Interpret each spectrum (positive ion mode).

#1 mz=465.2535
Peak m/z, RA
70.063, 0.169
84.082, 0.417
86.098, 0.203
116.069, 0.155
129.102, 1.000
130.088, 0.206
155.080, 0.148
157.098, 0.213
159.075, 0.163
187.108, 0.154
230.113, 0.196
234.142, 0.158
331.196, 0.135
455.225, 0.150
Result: Fragments with one fitting formula: 157.098 C7H13N2O2+. Observed at 3.2 min.

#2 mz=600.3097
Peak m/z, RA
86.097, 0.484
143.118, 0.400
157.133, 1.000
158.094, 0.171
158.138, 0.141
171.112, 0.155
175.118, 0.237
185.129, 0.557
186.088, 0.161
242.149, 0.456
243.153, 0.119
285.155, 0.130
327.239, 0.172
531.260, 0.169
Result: Fragments with one fitting formula: 143.118 C7H15N2O+, 86.097 C5H12N+. Commonly read as 86.097 (leucine or isoleucine immonium), though other structures fit. Observed at 3.2 min.

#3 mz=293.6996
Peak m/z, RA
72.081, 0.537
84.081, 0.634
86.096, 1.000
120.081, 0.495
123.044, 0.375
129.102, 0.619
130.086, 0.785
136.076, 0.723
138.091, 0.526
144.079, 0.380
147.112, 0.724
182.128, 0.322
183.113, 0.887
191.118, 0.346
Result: Fragments with one fitting formula: 86.096 C5H12N+, 84.081 C5H10N+, 72.081 C4H10N+. Commonly read as 86.096 (leucine or isoleucine immonium), 84.081 (lysine or pipecolate immonium), though other structures fit. Observed at 3.1 min.

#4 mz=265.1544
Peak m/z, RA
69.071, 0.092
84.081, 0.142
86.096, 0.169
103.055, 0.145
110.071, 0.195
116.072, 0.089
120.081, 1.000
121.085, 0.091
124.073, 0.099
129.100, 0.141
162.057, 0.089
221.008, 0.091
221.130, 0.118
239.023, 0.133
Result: Tentatively Phenylalanylvaline, CC(C)C(NC(=O)C(N)Cc1ccccc1)C(=O)O or a related isomer (C14H20N2O3, [M+H]+). Class: Carboxylic acids and derivatives. Observed at 3.2 min.
Structure candidates for C14H20N2O3 [M+H]+, most likely first: Phenylalanylvaline, CC(C)C(NC(=O)C(N)Cc1ccccc1)C(=O)O 0.16; none of these 0.84
Annotated peaks: 84.081 C5H10N+; 86.096 C5H12N+; 103.055 C8H7+; 120.081 C8H10N+

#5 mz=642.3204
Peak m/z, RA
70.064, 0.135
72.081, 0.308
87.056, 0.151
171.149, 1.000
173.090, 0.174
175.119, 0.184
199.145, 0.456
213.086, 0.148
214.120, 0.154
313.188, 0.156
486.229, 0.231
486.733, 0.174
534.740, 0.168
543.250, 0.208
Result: Fragments with one fitting formula: 171.149 C9H19N2O+, 87.056 C3H7N2O+, 72.081 C4H10N+. Observed at 3.2 min.

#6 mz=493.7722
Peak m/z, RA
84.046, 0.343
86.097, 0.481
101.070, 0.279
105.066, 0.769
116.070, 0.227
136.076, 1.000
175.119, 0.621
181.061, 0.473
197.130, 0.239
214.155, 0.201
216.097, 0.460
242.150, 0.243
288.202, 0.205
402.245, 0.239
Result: Fragments with one fitting formula: 136.076 C8H10NO+, 105.066 C3H9N2O2+, 86.097 C5H12N+. Commonly read as 136.076 (tyrosine immonium), 86.097 (leucine or isoleucine immonium), though other structures fit. Observed at 3.2 min.

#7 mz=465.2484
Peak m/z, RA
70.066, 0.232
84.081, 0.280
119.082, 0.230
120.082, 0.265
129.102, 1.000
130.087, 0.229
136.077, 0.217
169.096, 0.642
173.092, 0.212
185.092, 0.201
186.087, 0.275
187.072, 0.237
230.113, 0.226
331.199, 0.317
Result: Fragments with one fitting formula: 173.092 C7H13N2O3+, 129.102 C6H13N2O+, 119.082 C4H11N2O2+, 84.081 C5H10N+. Commonly read as 84.081 (lysine or pipecolate immonium), though other structures fit. Observed at 3.1 min.

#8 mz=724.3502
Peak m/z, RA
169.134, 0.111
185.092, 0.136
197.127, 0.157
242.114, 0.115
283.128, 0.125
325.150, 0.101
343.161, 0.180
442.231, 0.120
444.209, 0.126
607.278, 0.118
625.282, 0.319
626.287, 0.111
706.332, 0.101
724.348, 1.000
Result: Ion C32H50N7O12+, likely [M+H]+ of C32H49N7O12; structure open. This scan alone may not settle the call. Observed at 3.2 min.
Structure candidates for C32H49N7O12 [M+H]+, most likely first: CC(C)C(N)C(=O)N1CCCC1C(=O)NC(CO)C(=O)NCC(=O)NC(C(=O)NC(C(=O)NC(Cc1ccc(O)cc1)C(=O)O)C(C)O)C(C)O (in silico) 0.14; none of these 0.86
Annotated peaks: 169.134 C9H17N2O+; 185.092 C8H13N2O3+; 197.127 C8H15N5O+•; 242.114 C10H16N3O4+; 625.282 C27H41N6O11+; 724.348 precursor

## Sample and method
Source: Acinonyx jubatus
Acquired on: maXis
Study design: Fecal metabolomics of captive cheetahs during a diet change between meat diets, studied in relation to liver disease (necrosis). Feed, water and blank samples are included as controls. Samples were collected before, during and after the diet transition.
Health: healthy
Treatment: original diet (Special Beef)
Material: feces
Method: C18 positive ESI maXis
Project: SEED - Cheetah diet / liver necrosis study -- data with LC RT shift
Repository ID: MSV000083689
